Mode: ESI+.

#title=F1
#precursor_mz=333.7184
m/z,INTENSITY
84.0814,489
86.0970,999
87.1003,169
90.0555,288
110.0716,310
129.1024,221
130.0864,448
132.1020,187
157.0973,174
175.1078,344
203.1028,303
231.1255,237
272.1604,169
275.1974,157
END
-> By mass alone: 132.1020 C6H14NO2+, 130.0864 C6H12NO2+, 129.1024 C6H13N2O+, 110.0716 C5H8N3+, 90.0555 C3H8NO2+, 86.0970 C5H12N+, 84.0814 C5H10N+. No confident formula. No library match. Elutes at 2.4 min.

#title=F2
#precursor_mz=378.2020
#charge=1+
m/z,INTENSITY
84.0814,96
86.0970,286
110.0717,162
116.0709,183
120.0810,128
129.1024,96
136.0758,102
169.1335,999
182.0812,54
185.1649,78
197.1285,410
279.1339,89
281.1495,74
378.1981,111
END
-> Fragments: 197.1285 C10H17N2O2+, 169.1335 C9H17N2O+, 86.0970 C5H12N+. Likely formula C19H27N3O5 ([M+H]+, ion C19H28N3O5+). Elutes at 2.9 min.

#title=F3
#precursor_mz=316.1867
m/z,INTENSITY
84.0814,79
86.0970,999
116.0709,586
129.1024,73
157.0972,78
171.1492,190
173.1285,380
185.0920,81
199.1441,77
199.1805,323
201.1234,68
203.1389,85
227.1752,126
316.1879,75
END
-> Tentatively Ser-Leu-Pro, CC(C)CC(NC(=O)C(N)CO)C(=O)N1CCCC1C(=O)O or a related isomer (C14H25N3O5, [M+H]+). Elutes at 2.9 min.
Candidates for C14H25N3O5 [M+H]+, with the chance of each: Ser-Ile-Pro, CCC(C)C(NC(=O)C(N)CO)C(=O)N1CCCC1C(=O)O, p=17%; Ser-Leu-Pro, CC(C)CC(NC(=O)C(N)CO)C(=O)N1CCCC1C(=O)O, p=5%; Ile-Ser-Pro, CCC(C)C(N)C(=O)NC(CO)C(=O)N1CCCC1C(=O)O, p=5%; not listed, p=73%

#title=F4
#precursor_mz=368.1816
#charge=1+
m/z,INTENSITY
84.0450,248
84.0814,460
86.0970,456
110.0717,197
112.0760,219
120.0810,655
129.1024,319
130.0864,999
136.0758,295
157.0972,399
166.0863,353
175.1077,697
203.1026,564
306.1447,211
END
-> Tentatively Thr-Thr-Phe, CC(O)C(N)C(=O)NC(C(=O)NC(Cc1ccccc1)C(=O)O)C(C)O or a related isomer (C17H25N3O6, [M+H]+). Elutes at 3.0 min.
Candidates for C17H25N3O6 [M+H]+, with the chance of each: Thr-Thr-Phe, CC(O)C(N)C(=O)NC(C(=O)NC(Cc1ccccc1)C(=O)O)C(C)O, p=65%; not listed, p=35%

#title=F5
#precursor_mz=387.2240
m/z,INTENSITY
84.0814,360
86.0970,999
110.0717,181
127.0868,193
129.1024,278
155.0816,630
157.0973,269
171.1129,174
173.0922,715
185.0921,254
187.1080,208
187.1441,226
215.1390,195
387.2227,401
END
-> Peaks explained: 173.0922 C7H13N2O3+, 155.0816 C7H11N2O2+, 86.0970 C5H12N+, 84.0814 C5H10N+. Best ion formula, uncertain: C17H31N4O6+. Elutes at 2.5 min.

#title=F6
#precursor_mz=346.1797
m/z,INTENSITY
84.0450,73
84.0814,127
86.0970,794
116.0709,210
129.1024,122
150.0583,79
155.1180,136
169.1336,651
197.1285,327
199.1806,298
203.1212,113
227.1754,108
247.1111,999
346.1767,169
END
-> Peaks explained: 247.1111 C10H19N2O3S+, 199.1806 C11H23N2O+, 197.1285 C10H17N2O2+, 169.1336 C9H17N2O+, 116.0709 C5H10NO2+, 86.0970 C5H12N+. Likely formula C15H27N3O4S ([M+H]+, ion C15H28N3O4S+). Elutes at 2.7 min.
Candidates, with the chance of each: Leu-Thr-Met, CSCCC(NC(=O)C(NC(=O)C(N)CC(C)C)C(C)O)C(=O)O as [M+H-H2O]+, p=13%; CC=C(NC(=O)C(N)CC(C)C)C(=O)NC(CCSC)C(=O)O as [M+H]+ (in silico), p=4%; CC=C(N)C(=O)NC(C(=O)NC(CCSC)C(=O)O)C(C)CC as [M+H]+ (in silico), p=3%; not listed, p=80%

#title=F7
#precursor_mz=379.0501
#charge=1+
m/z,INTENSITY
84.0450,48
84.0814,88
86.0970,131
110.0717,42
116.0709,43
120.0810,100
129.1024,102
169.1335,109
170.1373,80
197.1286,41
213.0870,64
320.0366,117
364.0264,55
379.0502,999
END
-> By mass alone: 129.1024 C6H13N2O+, 120.0810 C8H10N+, 116.0709 C5H10NO2+, 86.0970 C5H12N+, 84.0814 C5H10N+, 84.0450 C4H6NO+. No confident formula. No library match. Elutes at 2.9 min.

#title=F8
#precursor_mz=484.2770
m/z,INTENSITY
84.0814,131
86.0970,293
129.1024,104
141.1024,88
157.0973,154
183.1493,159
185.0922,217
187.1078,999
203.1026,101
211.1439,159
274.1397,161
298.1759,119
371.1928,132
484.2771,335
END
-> Assigned ions: 187.1078 C8H15N2O3+, 185.0922 C8H13N2O3+, 86.0970 C5H12N+. Best ion formula, uncertain: C22H38N5O7+. Elutes at 3.0 min.

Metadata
Source given for the study: Lingulodinium
Acquired on: Q Exactive
Material: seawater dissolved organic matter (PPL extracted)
Method: positive mode
Setting: coastal pier, red tide bloom
Dataset: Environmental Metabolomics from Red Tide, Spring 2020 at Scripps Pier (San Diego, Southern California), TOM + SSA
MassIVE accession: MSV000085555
